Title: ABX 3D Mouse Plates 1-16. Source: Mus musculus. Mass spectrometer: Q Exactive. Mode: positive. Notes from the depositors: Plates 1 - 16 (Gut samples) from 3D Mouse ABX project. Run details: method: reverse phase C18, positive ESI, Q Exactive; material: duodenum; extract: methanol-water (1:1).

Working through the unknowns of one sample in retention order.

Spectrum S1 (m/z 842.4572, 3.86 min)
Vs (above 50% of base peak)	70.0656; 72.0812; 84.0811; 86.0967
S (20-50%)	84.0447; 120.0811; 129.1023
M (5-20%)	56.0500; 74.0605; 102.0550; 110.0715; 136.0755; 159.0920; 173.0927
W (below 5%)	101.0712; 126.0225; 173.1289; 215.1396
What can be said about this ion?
Small ions: 173.0927 C7H13N2O3+, 159.0920 C10H11N2+, 120.0811 C8H10N+, 110.0715 C5H8N3+, 102.0550 C4H8NO2+, 86.0967 C5H12N+, 84.0811 C5H10N+, 84.0447 C4H6NO+, 74.0605 C3H8NO+, 72.0812 C4H10N+, 70.0656 C4H8N+, 56.0500 C3H6N+. Formula: undetermined. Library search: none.

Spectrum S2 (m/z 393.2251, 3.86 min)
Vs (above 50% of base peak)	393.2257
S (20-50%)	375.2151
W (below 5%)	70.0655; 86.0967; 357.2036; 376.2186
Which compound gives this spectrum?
Precursor loses H2O to 375.2151. Small ions: 86.0967 C5H12N+, 70.0655 C4H8N+. Formula candidates: C17H33N2O8+ 0.23. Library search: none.

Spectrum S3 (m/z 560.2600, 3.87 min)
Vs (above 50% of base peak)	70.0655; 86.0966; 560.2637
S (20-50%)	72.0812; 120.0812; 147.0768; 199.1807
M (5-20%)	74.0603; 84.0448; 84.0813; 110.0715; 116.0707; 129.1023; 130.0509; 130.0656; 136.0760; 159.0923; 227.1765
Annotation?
Small ions: 159.0923 C10H11N2+, 147.0768 C5H11N2O3+, 136.0760 C8H10NO+, 130.0656 C9H8N+, 120.0812 C8H10N+, 116.0707 C5H10NO2+, 110.0715 C5H8N3+, 86.0966 C5H12N+, 84.0813 C5H10N+, 84.0448 C4H6NO+, 74.0603 C3H8NO+, 72.0812 C4H10N+, 70.0655 C4H8N+. Formula: undetermined. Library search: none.
